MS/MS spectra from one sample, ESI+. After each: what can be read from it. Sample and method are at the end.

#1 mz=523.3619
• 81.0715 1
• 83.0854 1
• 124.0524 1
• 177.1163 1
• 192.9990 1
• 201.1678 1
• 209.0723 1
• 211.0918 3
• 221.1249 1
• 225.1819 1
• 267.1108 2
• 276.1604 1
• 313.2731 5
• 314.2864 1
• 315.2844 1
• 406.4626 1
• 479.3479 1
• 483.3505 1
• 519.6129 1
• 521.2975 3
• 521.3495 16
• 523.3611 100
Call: Tentative composition C30H51O7+. This scan alone may not settle the call. Retention time: 7.7 min.

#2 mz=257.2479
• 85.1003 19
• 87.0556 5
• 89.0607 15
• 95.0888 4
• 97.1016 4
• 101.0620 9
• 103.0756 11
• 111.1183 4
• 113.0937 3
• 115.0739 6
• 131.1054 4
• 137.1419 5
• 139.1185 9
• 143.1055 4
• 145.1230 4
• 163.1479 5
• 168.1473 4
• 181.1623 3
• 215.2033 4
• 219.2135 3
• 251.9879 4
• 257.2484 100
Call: The ion is C16H33O2+. Retention time: 7.5 min.

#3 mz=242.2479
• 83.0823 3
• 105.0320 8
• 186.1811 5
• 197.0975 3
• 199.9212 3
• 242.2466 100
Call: The ion is C15H32NO+. This scan alone may not settle the call. Retention time: 7.4 min.

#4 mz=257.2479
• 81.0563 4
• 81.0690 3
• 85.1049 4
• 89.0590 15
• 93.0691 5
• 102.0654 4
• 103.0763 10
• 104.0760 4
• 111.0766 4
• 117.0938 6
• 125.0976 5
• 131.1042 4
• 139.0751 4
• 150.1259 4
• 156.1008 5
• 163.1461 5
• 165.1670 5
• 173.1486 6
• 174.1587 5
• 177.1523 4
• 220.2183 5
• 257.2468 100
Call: C16H33O2+; most likely C16H32O2 as [M+H]+. No structure assigned. Retention time: 7.5 min.

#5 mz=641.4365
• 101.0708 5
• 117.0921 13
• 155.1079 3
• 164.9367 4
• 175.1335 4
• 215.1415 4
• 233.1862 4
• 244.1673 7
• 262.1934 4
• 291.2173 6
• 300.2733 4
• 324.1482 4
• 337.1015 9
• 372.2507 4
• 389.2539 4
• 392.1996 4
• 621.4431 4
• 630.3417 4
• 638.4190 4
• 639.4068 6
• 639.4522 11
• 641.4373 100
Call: Small ions: 117.0921 C6H13O2+, 101.0708 C4H9N2O+. Retention time: 7.6 min.

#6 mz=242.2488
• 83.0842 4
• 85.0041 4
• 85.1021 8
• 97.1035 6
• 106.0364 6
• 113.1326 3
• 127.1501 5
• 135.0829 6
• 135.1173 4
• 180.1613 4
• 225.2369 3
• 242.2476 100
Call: The ion is C15H32NO+. This scan alone may not settle the call. Retention time: 7.5 min.

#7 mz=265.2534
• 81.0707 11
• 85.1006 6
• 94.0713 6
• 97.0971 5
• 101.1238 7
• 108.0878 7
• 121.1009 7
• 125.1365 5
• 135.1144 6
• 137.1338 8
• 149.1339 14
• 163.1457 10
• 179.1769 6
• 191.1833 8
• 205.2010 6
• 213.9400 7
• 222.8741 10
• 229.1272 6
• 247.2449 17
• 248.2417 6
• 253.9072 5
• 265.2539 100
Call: Tentative composition C18H33O+. Retention time: 7.6 min.

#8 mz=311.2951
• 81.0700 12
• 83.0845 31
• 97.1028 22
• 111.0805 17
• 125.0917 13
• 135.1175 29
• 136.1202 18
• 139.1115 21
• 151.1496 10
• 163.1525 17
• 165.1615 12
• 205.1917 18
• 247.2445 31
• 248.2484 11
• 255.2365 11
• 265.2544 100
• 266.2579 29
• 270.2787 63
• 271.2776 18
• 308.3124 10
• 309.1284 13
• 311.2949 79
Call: The ion is C20H39O2+. This scan alone may not settle the call. Retention time: 7.5 min.

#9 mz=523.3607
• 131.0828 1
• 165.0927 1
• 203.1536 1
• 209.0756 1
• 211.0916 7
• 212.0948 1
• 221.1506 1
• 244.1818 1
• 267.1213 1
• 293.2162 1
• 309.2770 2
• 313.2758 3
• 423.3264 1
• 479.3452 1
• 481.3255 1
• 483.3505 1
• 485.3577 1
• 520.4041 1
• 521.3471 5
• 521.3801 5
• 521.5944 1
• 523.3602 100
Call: Tentative composition C28H52NaO7+. This scan alone may not settle the call. Retention time: 7.6 min.

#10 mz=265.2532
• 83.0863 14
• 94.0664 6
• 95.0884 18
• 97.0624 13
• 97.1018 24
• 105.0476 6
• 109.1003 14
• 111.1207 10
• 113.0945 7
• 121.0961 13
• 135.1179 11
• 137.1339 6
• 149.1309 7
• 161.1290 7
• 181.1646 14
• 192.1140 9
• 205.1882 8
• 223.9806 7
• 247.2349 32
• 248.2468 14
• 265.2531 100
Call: The ion is C18H33O+. This scan alone may not settle the call. Retention time: 7.6 min.

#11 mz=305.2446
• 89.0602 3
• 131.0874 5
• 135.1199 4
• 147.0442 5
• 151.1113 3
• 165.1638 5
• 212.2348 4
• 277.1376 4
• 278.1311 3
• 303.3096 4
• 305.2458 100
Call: The ion is C18H34NaO2+. Another ion of the same compound would help confirm this. Retention time: 7.6 min.

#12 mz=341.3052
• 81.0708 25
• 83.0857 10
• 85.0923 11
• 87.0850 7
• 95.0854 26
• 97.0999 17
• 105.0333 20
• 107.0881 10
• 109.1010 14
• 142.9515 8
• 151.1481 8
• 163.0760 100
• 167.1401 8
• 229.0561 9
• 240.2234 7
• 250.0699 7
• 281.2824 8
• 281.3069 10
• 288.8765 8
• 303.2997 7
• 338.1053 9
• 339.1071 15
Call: Tentative composition C21H41O3+. Retention time: 7.5 min.

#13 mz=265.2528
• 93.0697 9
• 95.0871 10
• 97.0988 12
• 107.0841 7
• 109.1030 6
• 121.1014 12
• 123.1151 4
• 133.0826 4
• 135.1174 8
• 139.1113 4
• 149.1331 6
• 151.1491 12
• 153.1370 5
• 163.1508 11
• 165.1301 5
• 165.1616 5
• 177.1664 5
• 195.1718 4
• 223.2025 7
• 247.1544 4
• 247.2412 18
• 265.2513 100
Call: The ion is C18H33O+. Retention time: 7.6 min.

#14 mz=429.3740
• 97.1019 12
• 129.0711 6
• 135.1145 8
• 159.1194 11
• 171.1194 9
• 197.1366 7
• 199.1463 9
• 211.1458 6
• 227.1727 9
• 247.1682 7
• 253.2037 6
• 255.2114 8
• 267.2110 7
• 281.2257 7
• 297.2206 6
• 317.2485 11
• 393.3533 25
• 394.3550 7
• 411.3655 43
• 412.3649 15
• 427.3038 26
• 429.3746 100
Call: Tentative composition C29H49O2+. Retention time: 7.5 min.

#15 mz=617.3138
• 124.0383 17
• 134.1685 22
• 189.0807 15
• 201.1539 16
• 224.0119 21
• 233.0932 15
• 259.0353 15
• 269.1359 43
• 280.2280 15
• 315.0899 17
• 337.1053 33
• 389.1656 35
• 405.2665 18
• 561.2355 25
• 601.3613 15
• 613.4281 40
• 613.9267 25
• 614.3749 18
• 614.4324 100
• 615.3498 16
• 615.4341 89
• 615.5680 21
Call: Unassigned. Retention time: 7.5 min.

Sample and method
Species: Homo sapiens
MS platform: maXis
This injection: material: feces
Title: Danone fermentation study
MassIVE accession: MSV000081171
